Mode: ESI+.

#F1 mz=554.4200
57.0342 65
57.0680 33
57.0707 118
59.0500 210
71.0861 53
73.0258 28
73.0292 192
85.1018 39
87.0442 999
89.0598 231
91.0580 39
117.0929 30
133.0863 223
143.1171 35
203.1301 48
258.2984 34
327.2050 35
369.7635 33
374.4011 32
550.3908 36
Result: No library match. Formula: undetermined. Observed at 370 s.

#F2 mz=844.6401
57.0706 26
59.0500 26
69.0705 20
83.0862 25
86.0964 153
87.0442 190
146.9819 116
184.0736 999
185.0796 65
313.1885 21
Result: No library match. Formula: undetermined. Observed at 373 s.

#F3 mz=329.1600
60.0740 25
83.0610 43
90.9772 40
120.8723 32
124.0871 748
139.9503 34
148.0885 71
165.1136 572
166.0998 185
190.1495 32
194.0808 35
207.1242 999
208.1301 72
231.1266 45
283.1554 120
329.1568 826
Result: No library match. Formula candidates: C17H21N4O3+ (79% of fragment height). If right, neutral C17H20N4O3, [M+H]+. Assuming C17H21N4O3+: assigned ions: 283.1554 C16H19N4O+, 207.1242 C10H15N4O+, 165.1136 C8H13N4+, 124.0871 C6H10N3+, 83.0610 C4H7N2+. Precursor loses CH2O2 to 283.1554. Observed at 381 s.

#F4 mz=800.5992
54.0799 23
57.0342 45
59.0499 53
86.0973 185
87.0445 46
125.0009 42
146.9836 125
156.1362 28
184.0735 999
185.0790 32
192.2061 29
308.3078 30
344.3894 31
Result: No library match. Formula: undetermined. Observed at 391 s.

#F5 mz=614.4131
57.0342 32
59.0500 169 C3H7O+
65.9572 25
72.8786 28
87.0441 999 C4H7O2+
166.9187 24
197.9142 30
204.2049 29
412.4016 29
460.9065 29
481.8352 38
Result: Ion formula probably C29H60NO12+. (p = 0.52). Observed at 392 s.

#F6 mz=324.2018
59.0500 150 C3H7O+
87.0441 999 C4H7O2+
90.9775 106
121.8724 29
240.0202 27
261.8983 53
Result: C14H30NO7+; most likely C14H26O7 as [M+NH4]+. No structure assigned. (p = 0.74). Observed at 393 s.

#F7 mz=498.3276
59.0499 119 C3H7O+
87.0441 999 C4H7O2+
88.0480 39
90.9767 153
101.0715 68
116.9277 23
158.9656 137
171.0157 22
226.9544 145
Result: C23H48NO10+; most likely C23H44O10 as [M+NH4]+. No structure assigned. (p = 0.74). Observed at 396 s.
Chance of each structure for C23H44O10 [M+NH4]+: CC(=O)OCCOCC(C)OCC(C)OCC(C)OCC(C)OCC(C)OCCOC(C)=O (in silico): 6%; CC(COC(C)COC(C)COC(C)COC(C)COC(C)COC(C)COC=O)OC=O (in silico): 5%; none of these: 89%

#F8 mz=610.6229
57.0342 34
59.0502 29
281.2945 312 C18H37N2+
282.2500 68
282.2776 999 C18H36NO+
283.2869 209
297.9721 33
299.3100 209
309.3281 276 C20H41N2+
310.3153 849
311.3188 207
327.3422 229
565.5676 278 C36H73N2O2+
566.5814 162
Result: Ion formula probably C38H80N3O2+. This ion alone may not settle the call. (p = 0.81). Observed at 410 s.

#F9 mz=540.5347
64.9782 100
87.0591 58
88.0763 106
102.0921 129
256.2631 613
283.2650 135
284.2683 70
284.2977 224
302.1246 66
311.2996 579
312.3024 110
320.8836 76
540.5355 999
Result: Ion formula probably C34H70NO3+. The call may need more than this one scan. Observed at 411 s.

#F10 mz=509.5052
57.0341 53 C3H5O+
57.0707 50 C4H9+
71.0862 46 C5H11+
73.0292 111 C3H5O2+
85.1018 52 C6H13+
89.0597 187
90.9770 31
133.0874 156
226.2196 119
253.2636 291 C16H33N2+
254.2471 999 C16H32NO+
255.2512 230
271.2744 223 C16H35N2O+
272.2793 37
281.2942 231 C18H37N2+
282.2779 867 C18H36NO+
283.1795 34
283.2863 174
299.3047 173 C18H39N2O+
300.3122 40
310.3147 92
Result: Likely N-[2-(tetradecanoylamino)ethyl]hexadecanamide, CCCCCCCCCCCCCCCC(=O)NCCNC(=O)CCCCCCCCCCCCC or a close isomer (C32H64N2O2, [M+H]+). (p = 0.78). Observed at 417 s.
Chance of each structure for C32H64N2O2 [M+H]+: N-[2-(tetradecanoylamino)ethyl]hexadecanamide, CCCCCCCCCCCCCCCC(=O)NCCNC(=O)CCCCCCCCCCCCC: 78%; none of these: 22%

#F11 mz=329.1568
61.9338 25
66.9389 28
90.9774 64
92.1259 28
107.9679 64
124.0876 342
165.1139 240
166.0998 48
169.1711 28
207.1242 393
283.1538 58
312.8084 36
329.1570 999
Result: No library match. Formula: undetermined. Observed at 437 s.

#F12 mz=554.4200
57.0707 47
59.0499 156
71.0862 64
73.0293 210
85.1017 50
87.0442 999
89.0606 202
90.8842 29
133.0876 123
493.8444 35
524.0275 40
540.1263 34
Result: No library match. Formula: undetermined. Observed at 437 s.

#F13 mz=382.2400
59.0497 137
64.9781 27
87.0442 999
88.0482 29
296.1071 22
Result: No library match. Formula candidates: C21H36NO3S+ (64% of fragment height); C24H32NO3+ (64% of fragment height). Observed at 446 s.

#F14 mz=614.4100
57.0343 46 C3H5O+
59.0500 129 C3H7O+
64.9783 30
73.0294 33
81.0316 29
87.0442 999 C4H7O2+
126.8921 30
285.2326 32
Result: Ion formula probably C29H60NO12+. (p = 0.52). Observed at 450 s.

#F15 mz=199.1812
58.9324 33
60.0452 34
62.9824 65
64.9781 42
68.8868 33
74.0968 999 C4H12N+
90.9767 912
91.9626 33
100.0766 273 C5H10NO+
101.0604 37
158.1549 41 C9H20NO+
199.1809 359 precursor
Result: Ion formula probably C11H23N2O+. (p = 0.61). Observed at 455 s.
Chance of each structure for C11H22N2O [M+H]+: 3-cyclohexyl-1,1-diethylurea, CCN(CC)C(=O)NC1CCCCC1: 29%; none of these: 71%

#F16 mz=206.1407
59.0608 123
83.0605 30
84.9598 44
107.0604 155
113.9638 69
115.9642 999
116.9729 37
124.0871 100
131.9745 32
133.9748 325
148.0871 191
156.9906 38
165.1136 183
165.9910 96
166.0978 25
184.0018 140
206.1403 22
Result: Ion formula probably C10H16N5+. The call may need more than this one scan. Some main peaks are unassigned, so the spectrum may be mixed. Observed at 464 s.

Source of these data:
Species: Homo sapiens
Mass spectrometer: Q Exactive
Preparation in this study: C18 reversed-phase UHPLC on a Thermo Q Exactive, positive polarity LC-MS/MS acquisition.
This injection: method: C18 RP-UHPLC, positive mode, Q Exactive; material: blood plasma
Dataset: ONR HumanStudy
MassIVE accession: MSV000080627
